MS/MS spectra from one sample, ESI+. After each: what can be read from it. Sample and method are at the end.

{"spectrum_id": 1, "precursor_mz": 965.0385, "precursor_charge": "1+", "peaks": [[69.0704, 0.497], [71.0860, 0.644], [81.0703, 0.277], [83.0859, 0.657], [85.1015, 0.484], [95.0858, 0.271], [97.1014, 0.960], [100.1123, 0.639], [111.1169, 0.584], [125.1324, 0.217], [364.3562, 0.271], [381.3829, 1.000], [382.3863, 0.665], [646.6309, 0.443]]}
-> Low-mass fragments fit 125.1324 C9H17+, 111.1169 C8H15+, 100.1123 C6H14N+, 97.1014 C7H13+, 95.0858 C7H11+, 85.1015 C6H13+, 83.0859 C6H11+, 81.0703 C6H9+, 71.0860 C5H11+, 69.0704 C5H9+. RT = 22.1 min Collision energy 30.

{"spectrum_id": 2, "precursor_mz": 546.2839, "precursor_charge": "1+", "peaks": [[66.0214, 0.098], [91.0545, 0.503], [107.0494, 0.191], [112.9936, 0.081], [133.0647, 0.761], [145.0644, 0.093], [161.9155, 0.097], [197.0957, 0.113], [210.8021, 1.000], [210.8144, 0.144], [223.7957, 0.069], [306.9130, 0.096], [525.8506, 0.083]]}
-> Low-mass fragments fit 107.0494 C7H7O+, 91.0545 C7H7+. RT = 22.1 min Collision energy 30.

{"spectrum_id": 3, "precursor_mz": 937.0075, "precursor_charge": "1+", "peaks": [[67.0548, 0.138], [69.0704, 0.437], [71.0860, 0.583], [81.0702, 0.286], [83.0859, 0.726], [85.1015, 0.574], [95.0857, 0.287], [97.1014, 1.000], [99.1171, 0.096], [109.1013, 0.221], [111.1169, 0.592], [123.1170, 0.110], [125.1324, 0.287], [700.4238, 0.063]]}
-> Low-mass fragments fit 125.1324 C9H17+, 123.1170 C9H15+, 111.1169 C8H15+, 109.1013 C8H13+, 99.1171 C7H15+, 97.1014 C7H13+, 95.0857 C7H11+, 85.1015 C6H13+, 83.0859 C6H11+, 81.0702 C6H9+, 71.0860 C5H11+, 69.0704 C5H9+. RT = 22.1 min Collision energy 30.

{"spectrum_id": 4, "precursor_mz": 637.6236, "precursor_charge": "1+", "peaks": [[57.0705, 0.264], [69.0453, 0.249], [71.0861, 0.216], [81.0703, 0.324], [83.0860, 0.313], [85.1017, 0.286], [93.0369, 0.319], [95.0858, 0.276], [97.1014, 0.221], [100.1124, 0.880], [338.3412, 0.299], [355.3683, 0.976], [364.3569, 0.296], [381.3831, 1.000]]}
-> C40H81N2O3+; most likely C40H80N2O3 as [M+H]+. No structure assigned. Confidence 0.77. RT = 22.1 min Collision energy 30.
Peak formulas, by exact mass: 381.3831 = C24H49N2O+; 364.3569 = C24H46NO+; 355.3683 = C22H47N2O+; 338.3412 = C22H44NO+; 100.1124 = C6H14N+; 97.1014 = C7H13+; 95.0858 = C7H11+; 85.1017 = C6H13+; 83.0860 = C6H11+; 81.0703 = C6H9+; 71.0861 = C5H11+; 69.0453 = C3H5N2+; 57.0705 = C4H9+

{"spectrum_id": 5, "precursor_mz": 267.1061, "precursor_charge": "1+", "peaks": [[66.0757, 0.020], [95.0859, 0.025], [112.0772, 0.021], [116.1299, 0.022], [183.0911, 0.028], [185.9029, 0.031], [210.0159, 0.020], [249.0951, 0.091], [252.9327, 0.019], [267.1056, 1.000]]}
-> Mass differences fit H2O to 249.0951. Low-mass fragments fit 95.0859 C7H11+. RT = 22.1 min Collision energy 30.

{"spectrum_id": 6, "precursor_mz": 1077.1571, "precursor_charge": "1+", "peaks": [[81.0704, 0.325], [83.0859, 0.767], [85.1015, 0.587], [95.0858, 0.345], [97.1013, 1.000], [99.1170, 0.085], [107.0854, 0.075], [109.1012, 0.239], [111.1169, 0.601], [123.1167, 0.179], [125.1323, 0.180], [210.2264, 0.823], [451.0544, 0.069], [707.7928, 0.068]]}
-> Low-mass fragments fit 125.1323 C9H17+, 123.1167 C9H15+, 111.1169 C8H15+, 109.1012 C8H13+, 107.0854 C8H11+, 99.1170 C7H15+, 97.1013 C7H13+, 95.0858 C7H11+, 85.1015 C6H13+, 83.0859 C6H11+, 81.0704 C6H9+. RT = 22.1 min Collision energy 30.

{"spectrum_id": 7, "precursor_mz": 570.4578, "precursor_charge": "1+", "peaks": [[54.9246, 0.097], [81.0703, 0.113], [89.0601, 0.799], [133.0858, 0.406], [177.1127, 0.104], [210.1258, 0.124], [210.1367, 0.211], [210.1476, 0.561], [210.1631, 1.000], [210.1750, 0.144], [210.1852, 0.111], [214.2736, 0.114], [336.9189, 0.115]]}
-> Low-mass fragments fit 133.0858 C6H13O3+, 89.0601 C4H9O2+, 81.0703 C6H9+. RT = 22.1 min Collision energy 30.

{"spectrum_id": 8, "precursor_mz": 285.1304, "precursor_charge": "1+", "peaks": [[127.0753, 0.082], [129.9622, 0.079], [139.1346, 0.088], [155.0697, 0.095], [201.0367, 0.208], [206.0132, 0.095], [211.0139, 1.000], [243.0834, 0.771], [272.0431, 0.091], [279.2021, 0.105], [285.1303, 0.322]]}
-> Mass differences fit C3H6 to 243.0834. Low-mass fragments fit 127.0753 C7H11O2+. RT = 22.1 min Collision energy 30.

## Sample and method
Instrument: Thermo Q Exactive HF-X Orbitrap
Method: reversed phase C30, polarity switching
Run type: pooled QC
Sample metadata: chromatography: Reversed phase; Thermo Accucore C30 (150 x 2.1 mm, 2.6 µm); sample source: Plasma VLDL Fraction; material: Blood (plasma); sec fraction: QC Pool
Data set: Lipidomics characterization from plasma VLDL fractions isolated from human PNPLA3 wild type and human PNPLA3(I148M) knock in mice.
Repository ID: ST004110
